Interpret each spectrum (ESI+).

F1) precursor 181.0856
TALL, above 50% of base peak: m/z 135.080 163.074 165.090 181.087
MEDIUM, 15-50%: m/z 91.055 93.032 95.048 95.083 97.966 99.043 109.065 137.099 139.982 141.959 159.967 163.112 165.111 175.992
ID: The ion is C10H13O3+. Observed at 135 s.

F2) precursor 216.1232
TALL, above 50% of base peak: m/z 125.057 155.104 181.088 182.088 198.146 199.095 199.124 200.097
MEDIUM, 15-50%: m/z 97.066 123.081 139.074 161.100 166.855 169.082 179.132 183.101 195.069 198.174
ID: Ion formula probably C10H18NO4+. Some main peaks are unassigned, so the spectrum may be mixed. Observed at 136 s.

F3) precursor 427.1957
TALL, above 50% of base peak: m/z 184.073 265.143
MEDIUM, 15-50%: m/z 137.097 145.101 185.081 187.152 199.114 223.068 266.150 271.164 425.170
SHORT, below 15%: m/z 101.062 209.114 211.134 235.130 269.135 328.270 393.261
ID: Mass differences fit C6H10O5 to 265.143. Low-mass fragments fit 145.101 C11H13+. No confident formula. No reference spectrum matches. Observed at 156 s.

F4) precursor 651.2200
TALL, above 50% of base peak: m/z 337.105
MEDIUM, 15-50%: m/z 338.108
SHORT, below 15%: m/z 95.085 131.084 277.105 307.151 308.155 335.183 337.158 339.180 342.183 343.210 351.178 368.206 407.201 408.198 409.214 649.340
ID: Low-mass fragments fit 95.085 C7H11+. Formula candidates: C36H36NaO10+, score 0.10. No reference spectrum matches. Observed at 196 s.

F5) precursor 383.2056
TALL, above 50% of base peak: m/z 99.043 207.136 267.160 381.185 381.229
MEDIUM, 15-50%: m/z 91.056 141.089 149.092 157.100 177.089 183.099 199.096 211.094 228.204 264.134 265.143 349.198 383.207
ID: Low-mass fragments fit 149.092 C5H13N2O3+. No confident formula. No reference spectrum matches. Observed at 234 s.

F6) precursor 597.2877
TALL, above 50% of base peak: m/z 597.288 [C28H46NaO12+ (precursor)]
SHORT, below 15%: m/z 155.109 190.118 211.092 269.134 [C21H17+] 277.143 281.131 363.185 385.222 389.167 [C14H29O12+] 409.182 [C19H30NaO8+] 410.190 [C19H31NaO8+•] 423.204 [C22H31O8+] 424.203 437.213 [C21H34NaO8+] 489.293 594.393 595.340
ID: Ion formula probably C28H46NaO12+. Observed at 299 s.

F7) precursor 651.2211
TALL, above 50% of base peak: m/z 337.106
MEDIUM, 15-50%: m/z 338.107
SHORT, below 15%: m/z 98.070 124.074 209.146 227.126 [C10H20NaO4+] 335.217 336.752 337.237 339.113 341.191 351.213 433.221 443.228 564.684 615.340 648.372 649.375
ID: Ion formula probably C36H36NaO10+. Observed at 305 s.

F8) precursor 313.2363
TALL, above 50% of base peak: m/z 149.060 [C9H9O2+]
MEDIUM, 15-50%: m/z 105.032 [C7H5O+] 279.230
SHORT, below 15%: m/z 95.086 [C7H11+] 111.050 111.079 121.103 123.117 [C9H15+] 147.120 150.064 173.083 227.169 243.213 259.201 277.180 277.218 295.227 [C18H31O3+] 311.213
ID: The ion is C18H33O4+. A better scan would help confirm this. Observed at 314 s.

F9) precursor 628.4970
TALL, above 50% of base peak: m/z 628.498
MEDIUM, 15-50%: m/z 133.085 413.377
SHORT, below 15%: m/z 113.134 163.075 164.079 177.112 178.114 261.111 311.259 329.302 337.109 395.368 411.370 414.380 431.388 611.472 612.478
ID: Mass differences fit NH3 to 611.472. No confident formula. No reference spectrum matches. Observed at 421 s.

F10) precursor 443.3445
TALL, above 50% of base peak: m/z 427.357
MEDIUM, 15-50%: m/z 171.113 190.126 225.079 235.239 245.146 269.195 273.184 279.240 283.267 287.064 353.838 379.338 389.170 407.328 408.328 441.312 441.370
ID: No confident formula. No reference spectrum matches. Observed at 432 s.

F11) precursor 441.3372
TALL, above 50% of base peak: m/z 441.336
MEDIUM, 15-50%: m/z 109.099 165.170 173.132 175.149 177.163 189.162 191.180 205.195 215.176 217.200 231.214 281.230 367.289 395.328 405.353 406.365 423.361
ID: Ion formula probably C29H45O3+. Some main peaks are unassigned, so the spectrum may be mixed. Observed at 457 s.

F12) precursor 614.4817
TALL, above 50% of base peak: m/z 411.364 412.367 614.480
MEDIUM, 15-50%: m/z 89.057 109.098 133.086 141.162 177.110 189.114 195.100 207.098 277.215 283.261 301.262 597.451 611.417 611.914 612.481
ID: Mass differences fit NH3 to 597.451. No confident formula. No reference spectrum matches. Observed at 528 s.

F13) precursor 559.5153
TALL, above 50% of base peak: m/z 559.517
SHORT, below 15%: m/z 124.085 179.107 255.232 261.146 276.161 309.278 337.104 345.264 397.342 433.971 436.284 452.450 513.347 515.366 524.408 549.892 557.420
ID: Ion formula probably C34H68N2NaO2+. Another ion of the same compound would help confirm this. Observed at 556 s.

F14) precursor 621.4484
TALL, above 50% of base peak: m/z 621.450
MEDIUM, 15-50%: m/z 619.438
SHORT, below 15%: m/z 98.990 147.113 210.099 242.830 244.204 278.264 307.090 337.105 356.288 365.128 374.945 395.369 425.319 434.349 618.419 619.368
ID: Low-mass fragments fit 147.113 C6H15N2O2+. No confident formula. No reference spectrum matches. Observed at 560 s.

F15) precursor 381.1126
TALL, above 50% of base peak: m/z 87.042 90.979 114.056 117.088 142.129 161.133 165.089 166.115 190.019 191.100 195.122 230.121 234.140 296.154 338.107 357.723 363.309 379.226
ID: Mass differences fit HNCO to 338.107. Low-mass fragments fit 161.133 C12H17+, 114.056 C5H8NO2+. No confident formula. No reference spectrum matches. Observed at 580 s.

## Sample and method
Source: Homo sapiens
MS platform: maXis
Preparation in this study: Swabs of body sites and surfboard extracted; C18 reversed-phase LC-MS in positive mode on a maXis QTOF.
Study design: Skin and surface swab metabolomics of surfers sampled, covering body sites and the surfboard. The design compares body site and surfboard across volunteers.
This injection: method: C18 reversed phase, positive mode, maXis; material: skin swab: Eye
Data set: Surferbiome Ireland
MassIVE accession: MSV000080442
